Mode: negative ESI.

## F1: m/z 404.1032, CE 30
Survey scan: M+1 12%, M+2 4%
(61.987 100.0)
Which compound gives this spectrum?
Candidate ion formulas, none certain: C12H22NO14-, score 0.27. tR 9.2 min.

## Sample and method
Source: Homo sapiens
Acquired on: Thermo Q Exactive Plus Orbitrap
Preparation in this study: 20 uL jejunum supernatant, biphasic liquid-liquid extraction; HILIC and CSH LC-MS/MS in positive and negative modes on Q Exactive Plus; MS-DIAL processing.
Material: jejunum lumen supernatant
Time: time point 17
Method: HILIC, negative mode
This injection: factor: Time point 17
Title: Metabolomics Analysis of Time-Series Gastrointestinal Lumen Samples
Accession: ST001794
